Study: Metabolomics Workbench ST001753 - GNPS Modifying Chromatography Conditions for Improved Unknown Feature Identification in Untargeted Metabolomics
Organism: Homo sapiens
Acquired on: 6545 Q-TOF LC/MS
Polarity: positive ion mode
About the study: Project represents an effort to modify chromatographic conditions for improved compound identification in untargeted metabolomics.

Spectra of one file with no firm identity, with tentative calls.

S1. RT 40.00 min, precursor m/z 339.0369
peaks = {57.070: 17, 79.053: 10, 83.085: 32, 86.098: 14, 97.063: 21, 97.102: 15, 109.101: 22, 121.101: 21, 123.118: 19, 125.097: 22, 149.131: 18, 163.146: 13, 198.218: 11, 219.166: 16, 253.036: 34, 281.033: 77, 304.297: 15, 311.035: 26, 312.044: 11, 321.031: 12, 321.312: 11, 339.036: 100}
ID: Mass differences fit C3H2O3 to 253.036. By mass alone: 121.101 C9H13+, 109.101 C8H13+, 97.102 C7H13+, 83.085 C6H11+, 57.070 C4H9+. No confident formula. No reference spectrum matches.

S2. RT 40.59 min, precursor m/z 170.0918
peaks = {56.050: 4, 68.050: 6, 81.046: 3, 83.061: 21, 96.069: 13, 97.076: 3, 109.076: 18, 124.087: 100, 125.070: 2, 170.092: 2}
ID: Likely 1-Methyl-L-histidine, Cn1cnc(CC(N)C(=O)O)c1 (C7H11N3O2, [M+H]+). Likely class: Carboxylic acids and derivatives. (p = 0.88).
Possible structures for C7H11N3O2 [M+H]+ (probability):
  1-Methyl-L-histidine, Cn1cnc(CC(N)C(=O)O)c1: 88%
  other: 12%
Peak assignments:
  68.050: C4H6N+ (loss of C3H6N2O2)
  83.061: C4H7N2+ (loss of C3H5NO2)
  109.076: C6H9N2+ (loss of CH3NO2)
  124.087: C6H10N3+ (loss of CH2O2)
  170.092: C7H12N3O2+ precursor

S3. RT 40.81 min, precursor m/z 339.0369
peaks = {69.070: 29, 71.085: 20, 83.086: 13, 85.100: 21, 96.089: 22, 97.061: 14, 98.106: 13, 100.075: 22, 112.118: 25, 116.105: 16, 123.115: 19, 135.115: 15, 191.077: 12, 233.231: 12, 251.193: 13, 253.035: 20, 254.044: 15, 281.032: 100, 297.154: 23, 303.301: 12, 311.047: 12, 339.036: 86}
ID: By mass alone: 85.100 C6H13+, 83.086 C6H11+, 71.085 C5H11+, 69.070 C5H9+. No confident formula. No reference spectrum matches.

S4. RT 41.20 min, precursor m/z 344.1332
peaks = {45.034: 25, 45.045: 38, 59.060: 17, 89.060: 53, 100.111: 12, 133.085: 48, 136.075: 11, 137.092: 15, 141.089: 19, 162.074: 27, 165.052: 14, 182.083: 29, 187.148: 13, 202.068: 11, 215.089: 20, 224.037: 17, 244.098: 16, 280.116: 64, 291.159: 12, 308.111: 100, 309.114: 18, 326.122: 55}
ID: Tentatively N-Fructosyl tyrosine, O=C(O)C(Cc1ccc(O)cc1)NCC1(O)OC(CO)C(O)C1O or a related isomer (C15H21NO8, [M+H]+). Likely class: Carboxylic acids and derivatives. (p = 0.53).
Possible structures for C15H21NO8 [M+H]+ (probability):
  N-Fructosyl tyrosine, O=C(O)C(Cc1ccc(O)cc1)NCC1(O)OC(CO)C(O)C1O: 7%
  N-(1-deoxy-fructopyranos-1-yl)-tyrosine betaine, O=C(O)C(Cc1ccc(O)cc1)NCC1(O)OCC(O)C(O)C1O: 4%
  other: 89%
Peak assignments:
  45.034: C2H5O+
  89.060: C4H9O2+
  100.111: C6H14N+
  133.085: C6H13O3+
  136.075: C8H10NO+
  244.098: C14H14NO3+ (loss of CH8O5)
  280.116: C14H18NO5+ (loss of CH2O2 + H2O)
  308.111: C15H18NO6+ (loss of 2 H2O)
  326.122: C15H20NO7+ (loss of H2O)

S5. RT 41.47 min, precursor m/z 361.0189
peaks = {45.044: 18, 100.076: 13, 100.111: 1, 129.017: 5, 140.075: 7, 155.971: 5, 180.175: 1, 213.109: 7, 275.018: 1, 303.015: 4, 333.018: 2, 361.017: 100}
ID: By mass alone: 100.111 C6H14N+, 100.076 C5H10NO+. No confident formula. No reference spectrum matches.

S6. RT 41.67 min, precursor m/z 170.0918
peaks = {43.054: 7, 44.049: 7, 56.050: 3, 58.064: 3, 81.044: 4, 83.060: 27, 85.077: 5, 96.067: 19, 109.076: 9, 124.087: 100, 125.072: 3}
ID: Likely 1-Methyl-L-histidine, Cn1cnc(CC(N)C(=O)O)c1 (C7H11N3O2, [M+H]+). Likely class: Carboxylic acids and derivatives. (p = 0.87).
Possible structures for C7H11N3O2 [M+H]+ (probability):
  1-Methyl-L-histidine, Cn1cnc(CC(N)C(=O)O)c1: 87%
  other: 13%
Peak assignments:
  43.054: C3H7+ (loss of C4H5N3O2)
  44.049: C2H6N+ (loss of C5H6N2O2)
  83.060: C4H7N2+ (loss of C3H5NO2)
  85.077: C4H9N2+ (loss of C3H3NO2)
  109.076: C6H9N2+ (loss of CH3NO2)
  124.087: C6H10N3+ (loss of CH2O2)

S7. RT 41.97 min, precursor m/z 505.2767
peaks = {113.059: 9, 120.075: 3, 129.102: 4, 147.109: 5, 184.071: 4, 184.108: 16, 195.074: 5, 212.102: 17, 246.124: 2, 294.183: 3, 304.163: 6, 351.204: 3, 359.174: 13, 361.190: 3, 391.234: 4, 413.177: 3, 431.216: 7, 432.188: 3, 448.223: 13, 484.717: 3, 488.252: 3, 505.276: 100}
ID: Mass differences fit NH3 to 488.252. No confident formula. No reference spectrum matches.

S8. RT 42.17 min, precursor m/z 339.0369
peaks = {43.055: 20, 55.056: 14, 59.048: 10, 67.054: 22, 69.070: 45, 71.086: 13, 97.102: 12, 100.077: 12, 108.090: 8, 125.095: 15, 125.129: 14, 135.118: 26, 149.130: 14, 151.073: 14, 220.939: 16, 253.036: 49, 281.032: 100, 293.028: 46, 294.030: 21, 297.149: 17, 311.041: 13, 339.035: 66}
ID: Mass differences fit C3H2O3 to 253.036. By mass alone: 97.102 C7H13+, 71.086 C5H11+, 69.070 C5H9+, 67.054 C5H7+, 43.055 C3H7+. No confident formula. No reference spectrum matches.
